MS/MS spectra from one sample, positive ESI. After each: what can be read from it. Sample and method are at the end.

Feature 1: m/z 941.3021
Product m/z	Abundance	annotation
137.0597	9
192.1017	4
369.0942	20	C18H18NaO7+
373.1247	7	C18H22NaO7+
383.1107	5	C19H20NaO7+
401.1205	100	C19H22NaO8+
563.1735	60	C25H32NaO13+
579.1685	8	C25H32NaO14+
581.1841	15	C25H34NaO14+
591.1674	13	C26H32NaO14+
633.2160	4
656.3017	5
657.3024	6	C37H46NaO9+
853.3885	3
941.3035	77	C44H54NaO21+ precursor
ID: Tentative composition C44H54NaO21+. RT 6.1 min.

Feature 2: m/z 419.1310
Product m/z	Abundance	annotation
137.0597	1
222.0759	11
223.0793	13
237.0736	1
265.0673	1
341.0980	2
345.1159	4
369.0944	3
373.1254	23	C18H22NaO7+ (CH2O2 lost)
387.1309	2
401.1204	30	C19H22NaO8+ (H2O lost)
419.1305	100	C19H24NaO9+ precursor
ID: C19H24NaO9+; most likely C19H24O9 as [M+Na]+. No structure assigned. RT 6.1 min.
Chance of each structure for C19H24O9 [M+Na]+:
  CC=C(C=O)C(CC(=O)OCCc1ccc(O)c(O)c1)C(C(=O)OC)C(O)O: 0.45
  not listed: 0.55

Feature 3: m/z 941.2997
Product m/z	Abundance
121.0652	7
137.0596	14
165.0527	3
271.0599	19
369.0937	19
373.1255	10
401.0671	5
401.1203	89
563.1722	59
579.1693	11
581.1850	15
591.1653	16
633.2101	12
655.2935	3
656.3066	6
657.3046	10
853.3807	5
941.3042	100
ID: By mass alone: 121.0652 C8H9O+. No confident formula. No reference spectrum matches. RT 6.1 min.

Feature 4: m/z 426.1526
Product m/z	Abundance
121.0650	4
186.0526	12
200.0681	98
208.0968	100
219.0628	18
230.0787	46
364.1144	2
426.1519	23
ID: Candidate ion formulas, none certain: C21H25NNaO7+ (score 0.68, explains 95%); C16H29NO10P+ (score 0.25, explains 91%). The first would be C21H25NO7 as [M+Na]+. If C21H25NNaO7+: fragment formulas: 230.0787 C11H13NNaO3+, 219.0628 C10H12NaO4+, 208.0968 C11H14NO3+, 200.0681 C10H11NNaO2+, 186.0526 C9H9NNaO2+. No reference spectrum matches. RT 6.1 min.

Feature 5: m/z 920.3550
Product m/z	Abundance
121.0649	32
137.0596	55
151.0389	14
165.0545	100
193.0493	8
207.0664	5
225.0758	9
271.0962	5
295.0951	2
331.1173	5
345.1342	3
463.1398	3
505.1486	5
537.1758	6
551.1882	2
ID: By mass alone: 121.0649 C8H9O+. No confident formula. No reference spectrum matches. RT 6.1 min.

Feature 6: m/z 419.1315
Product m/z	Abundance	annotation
121.0649	1
137.0598	3
237.0730	1
265.0686	2	C11H14NaO6+
341.0985	3	C17H18NaO6+ (C2H6O3 lost)
369.0943	5
373.1254	31	C18H22NaO7+ (CH2O2 lost)
401.1204	43	C19H22NaO8+ (H2O lost)
419.1308	100	C19H24NaO9+ precursor
ID: C19H24NaO9+; most likely C19H24O9 as [M+Na]+. No structure assigned. RT 6.2 min.
Chance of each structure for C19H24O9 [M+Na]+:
  CC=C(C=O)C(CC(=O)OCCc1ccc(O)c(O)c1)C(C(=O)OC)C(O)O: 0.45
  not listed: 0.55

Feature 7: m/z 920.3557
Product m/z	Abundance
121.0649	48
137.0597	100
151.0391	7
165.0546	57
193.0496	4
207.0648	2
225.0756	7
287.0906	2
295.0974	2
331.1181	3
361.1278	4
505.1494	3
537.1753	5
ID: By mass alone: 121.0649 C8H9O+. No confident formula. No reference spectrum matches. RT 6.2 min.

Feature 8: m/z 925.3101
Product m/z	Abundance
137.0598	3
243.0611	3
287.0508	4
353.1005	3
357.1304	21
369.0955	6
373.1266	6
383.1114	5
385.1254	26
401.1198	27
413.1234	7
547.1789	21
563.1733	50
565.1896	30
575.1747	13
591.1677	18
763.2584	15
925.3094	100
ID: Tentative composition C46H53O20+. This ion alone may not settle the call. RT 6.2 min.

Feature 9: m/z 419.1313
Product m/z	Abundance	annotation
121.0649	1
137.0595	1
159.0420	1
237.0728	2
265.0675	2	C11H14NaO6+
341.0989	2	C17H18NaO6+ (C2H6O3 lost)
369.0949	5
373.0767	1
373.1255	29	C18H22NaO7+ (CH2O2 lost)
401.1206	39	C19H22NaO8+ (H2O lost)
419.1310	100	C19H24NaO9+ precursor
ID: C19H24NaO9+; most likely C19H24O9 as [M+Na]+. No structure assigned. RT 6.2 min.
Chance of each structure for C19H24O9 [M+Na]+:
  CC=C(C=O)C(CC(=O)OCCc1ccc(O)c(O)c1)C(C(=O)OC)C(O)O: 0.45
  not listed: 0.55

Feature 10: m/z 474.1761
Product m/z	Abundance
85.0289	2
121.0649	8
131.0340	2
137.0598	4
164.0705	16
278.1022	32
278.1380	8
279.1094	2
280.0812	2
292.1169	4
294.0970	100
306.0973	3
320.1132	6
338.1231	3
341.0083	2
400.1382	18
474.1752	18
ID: Candidate ion formulas, none certain: C24H28NO9+ (score 0.86, explains 86%). If C24H28NO9+: peaks explained: 400.1382 C21H22NO7+, 320.1132 C16H18NO6+, 294.0970 C14H16NO6+, 278.1380 C15H20NO4+, 278.1022 C14H16NO5+, 164.0705 C9H10NO2+, 121.0649 C8H9O+. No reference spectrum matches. RT 6.2 min.

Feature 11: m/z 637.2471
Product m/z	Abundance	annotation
137.0597	5
159.0410	2	C8H8NaO2+
203.0518	2	C6H12NaO6+
285.1377	1
321.0950	5	C14H18NaO7+
401.1206	4	C19H22NaO8+
457.1837	9	C23H30NaO8+
461.1434	3
465.1366	2	C20H26NaO11+
475.1925	11	C23H32NaO9+
479.1535	6
493.1317	4	C21H26NaO12+
531.1470	2
535.1776	1	C24H32NaO12+
563.1724	18	C25H32NaO13+ (C4H10O lost)
563.2545	1
619.2352	8	C29H40NaO13+ (H2O lost)
637.2463	100	C29H42NaO14+ precursor
ID: C29H42NaO14+; most likely C29H42O14 as [M+Na]+. No structure assigned. RT 6.2 min.

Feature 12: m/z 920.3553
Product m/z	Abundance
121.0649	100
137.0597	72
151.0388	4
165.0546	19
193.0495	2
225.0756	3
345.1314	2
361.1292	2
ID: By mass alone: 121.0649 C8H9O+. No confident formula. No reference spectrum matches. RT 6.2 min.

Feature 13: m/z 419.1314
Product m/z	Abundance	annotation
121.0648	2	C8H9O+
137.0598	1
151.0388	1
159.0416	1
237.0726	1
265.0678	2	C11H14NaO6+
283.0789	1
341.0978	2
369.0942	6
373.1255	30	C18H22NaO7+ (CH2O2 lost)
401.1204	39	C19H22NaO8+ (H2O lost)
419.1309	100	C19H24NaO9+ precursor
ID: C19H24NaO9+; most likely C19H24O9 as [M+Na]+. No structure assigned. RT 6.2 min.
Chance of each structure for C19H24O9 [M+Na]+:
  CC=C(C=O)C(CC(=O)OCCc1ccc(O)c(O)c1)C(C(=O)OC)C(O)O: 0.45
  not listed: 0.55

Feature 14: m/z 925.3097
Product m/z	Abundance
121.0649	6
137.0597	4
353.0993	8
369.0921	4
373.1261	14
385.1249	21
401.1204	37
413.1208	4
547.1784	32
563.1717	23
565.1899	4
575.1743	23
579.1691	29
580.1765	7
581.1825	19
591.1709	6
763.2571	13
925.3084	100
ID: Neutral losses: C6H10O5 to 763.2571. By mass alone: 121.0649 C8H9O+. No confident formula. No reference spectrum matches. RT 6.2 min.

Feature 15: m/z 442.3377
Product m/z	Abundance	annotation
57.0343	7	C3H5O+
59.0499	100	C3H7O+
99.0808	4
101.0964	2
115.0756	5	C6H11O2+
117.0912	58	C6H13O2+
137.0599	4
165.0545	3
175.1328	21	C9H19O3+
233.1748	6	C12H25O4+
251.1852	3
332.1193	2
401.1210	4
425.3097	4	C21H45O8+ (NH3 lost)
ID: [M+NH4]+ of C21H44O8, probably PPG (7), CC(O)COC(C)COC(C)COC(C)COC(C)COC(C)COC(C)CO. Class: Organooxygen compounds. RT 6.2 min.
Chance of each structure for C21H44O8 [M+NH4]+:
  PPG (7), CC(O)COC(C)COC(C)COC(C)COC(C)COC(C)COC(C)CO: 0.86
  CC(O)COCC(C)OCC(C)OCC(C)OCC(C)OCC(C)OCC(C)O: 0.03
  not listed: 0.11

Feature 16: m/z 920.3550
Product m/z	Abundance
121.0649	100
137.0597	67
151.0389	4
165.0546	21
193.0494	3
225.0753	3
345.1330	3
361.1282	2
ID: By mass alone: 121.0649 C8H9O+. No confident formula. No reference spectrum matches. RT 6.2 min.

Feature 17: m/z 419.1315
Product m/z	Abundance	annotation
121.0651	1
137.0600	1
151.0390	3	C8H7O3+
153.0548	6	C8H9O3+
159.0414	1
193.0496	1
207.1011	1
237.0735	1
265.0691	2	C11H14NaO6+
341.0981	2
369.0942	6
373.1255	29	C18H22NaO7+ (CH2O2 lost)
401.1205	40	C19H22NaO8+ (H2O lost)
419.1310	100	C19H24NaO9+ precursor
ID: C19H24NaO9+; most likely C19H24O9 as [M+Na]+. No structure assigned. RT 6.2 min.
Chance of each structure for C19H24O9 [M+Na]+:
  CC=C(C=O)C(CC(=O)OCCc1ccc(O)c(O)c1)C(C(=O)OC)C(O)O: 0.45
  not listed: 0.55

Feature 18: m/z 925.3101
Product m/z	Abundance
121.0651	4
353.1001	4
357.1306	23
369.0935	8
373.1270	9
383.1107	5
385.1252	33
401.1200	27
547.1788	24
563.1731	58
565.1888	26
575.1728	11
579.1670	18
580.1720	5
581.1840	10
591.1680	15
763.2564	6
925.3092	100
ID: Neutral losses: C6H10O5 to 763.2564. By mass alone: 121.0651 C8H9O+. No confident formula. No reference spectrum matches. RT 6.2 min.

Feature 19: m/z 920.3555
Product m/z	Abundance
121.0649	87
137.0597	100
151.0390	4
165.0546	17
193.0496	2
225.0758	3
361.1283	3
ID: By mass alone: 121.0649 C8H9O+. No confident formula. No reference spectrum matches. RT 6.2 min.

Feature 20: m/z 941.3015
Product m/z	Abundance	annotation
137.0599	6
236.0904	3
237.0952	3
369.0951	17	C18H18NaO7+
373.1264	7	C18H22NaO7+
383.1113	3
401.1209	83	C19H22NaO8+
403.0742	3
417.0861	11	C11H22NaO15+
459.0948	4	C13H24NaO16+
506.7749	2
563.1738	78	C25H32NaO13+
579.1683	26	C25H32NaO14+
580.1751	5
581.1827	26	C25H34NaO14+
591.1671	11	C26H32NaO14+
657.3086	4
941.3029	100	C44H54NaO21+ precursor
ID: Tentative composition C44H54NaO21+. RT 6.2 min.

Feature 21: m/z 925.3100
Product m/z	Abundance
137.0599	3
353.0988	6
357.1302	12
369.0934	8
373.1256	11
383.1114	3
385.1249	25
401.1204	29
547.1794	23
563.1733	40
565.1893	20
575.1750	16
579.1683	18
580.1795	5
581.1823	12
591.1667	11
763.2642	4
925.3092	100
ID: No confident formula. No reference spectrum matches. RT 6.3 min.

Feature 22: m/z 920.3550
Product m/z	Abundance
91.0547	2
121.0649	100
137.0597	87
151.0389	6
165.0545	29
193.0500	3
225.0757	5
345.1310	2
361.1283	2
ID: By mass alone: 121.0649 C8H9O+. No confident formula. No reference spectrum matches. RT 6.3 min.

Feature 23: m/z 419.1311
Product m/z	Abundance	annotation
121.0648	1
135.0439	1
137.0598	1
151.0390	14	C8H7O3+
153.0546	26	C8H9O3+
159.0411	1
190.0861	2
193.0495	5	C10H9O4+
207.1015	6	C12H15O3+
237.0733	1
265.0674	2	C11H14NaO6+
267.1222	3	C14H19O5+
341.0989	3	C17H18NaO6+ (C2H6O3 lost)
369.0935	6
373.0775	1
373.1255	29	C18H22NaO7+ (CH2O2 lost)
401.1204	38	C19H22NaO8+ (H2O lost)
419.1309	100	C19H24NaO9+ precursor
ID: C19H24NaO9+; most likely C19H24O9 as [M+Na]+. No structure assigned. RT 6.3 min.
Chance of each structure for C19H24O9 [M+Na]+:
  CC=C(C=O)C(CC(=O)OCCc1ccc(O)c(O)c1)C(C(=O)OC)C(O)O: 0.45
  not listed: 0.55

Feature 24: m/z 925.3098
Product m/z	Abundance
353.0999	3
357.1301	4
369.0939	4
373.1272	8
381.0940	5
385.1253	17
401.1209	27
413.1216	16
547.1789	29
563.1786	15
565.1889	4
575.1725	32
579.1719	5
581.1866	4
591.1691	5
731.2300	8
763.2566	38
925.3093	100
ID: Neutral losses: C6H10O5 to 763.2566. No confident formula. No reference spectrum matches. RT 6.3 min.

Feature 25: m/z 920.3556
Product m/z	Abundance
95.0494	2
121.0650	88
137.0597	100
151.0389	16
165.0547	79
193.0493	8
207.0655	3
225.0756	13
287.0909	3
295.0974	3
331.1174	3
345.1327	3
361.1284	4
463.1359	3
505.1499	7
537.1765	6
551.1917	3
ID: By mass alone: 121.0650 C8H9O+. No confident formula. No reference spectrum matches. RT 6.3 min.

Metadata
Sample origin: Olea europaea
Acquired on: Orbitrap Fusion
Material: leaf
Setting: botanical garden, adult live plants
Project: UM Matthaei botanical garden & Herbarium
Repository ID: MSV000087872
